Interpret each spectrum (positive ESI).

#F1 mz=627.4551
159.081 → 19.1 = C11H11O+ | 216.139 → 17.6 = C14H18NO+ | 219.102 → 20.0 = C13H15O3+ | 234.149 → 13.0 = C14H20NO2+ |
244.133 → 24.9 = C15H18NO2+ | 262.144 → 22.8 = C15H20NO3+ | 266.139 → 67.6 = C14H20NO4+ | 284.149 → 26.1 = C14H22NO5+ |
290.138 → 19.8 = C16H20NO4+ | 308.149 → 100.0 = C16H22NO5+ | 309.152 → 17.1 | 364.212 → 17.7 |
396.275 → 21.0 = C22H38NO5+ | 568.421 → 19.3 = C32H58NO7+ (C2H5NO lost)
Annotation: Ion C34H63N2O8+, likely [M+NH4]+ of C34H59NO8; structure open. tR 349 s.

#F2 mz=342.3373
76.076 → 100.0 = C3H10NO+ | 77.080 → 3.7 | 89.061 → 2.2 | 95.086 → 2.0 |
132.046 → 2.1 | 324.326 → 17.8 = C21H42NO+ (H2O lost) | 325.333 → 4.9 | 342.337 → 23.0 = precursor
Annotation: [M+H]+ of C21H43NO2; a weak lead is N-(2-hydroxypropyl)octadecanamide, CCCCCCCCCCCCCCCCCC(=O)NCC(C)O or something close to it. Class: Fatty Acyls. tR 349 s.
Candidates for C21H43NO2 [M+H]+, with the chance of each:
  58% N-(2-hydroxypropyl)octadecanamide, CCCCCCCCCCCCCCCCCC(=O)NCC(C)O
  42% not listed

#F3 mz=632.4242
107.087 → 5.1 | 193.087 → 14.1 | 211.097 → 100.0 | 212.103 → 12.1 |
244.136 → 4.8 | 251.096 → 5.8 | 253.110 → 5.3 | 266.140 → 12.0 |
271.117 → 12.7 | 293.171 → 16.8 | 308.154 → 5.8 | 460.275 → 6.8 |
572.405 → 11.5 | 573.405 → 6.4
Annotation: Mass differences fit C2H4O2 to 572.405. tR 350 s.

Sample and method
Source: Zea mays with Bacillus subtilis
Instrument: Q-Exactive
Preparation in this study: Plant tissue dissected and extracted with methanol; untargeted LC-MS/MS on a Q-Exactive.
Run details: material: corn plant tissue; treatment: Bacillus subtilis inoculation; extract: methanol
Data set: Corn-Bacillus Interaction V
Tags: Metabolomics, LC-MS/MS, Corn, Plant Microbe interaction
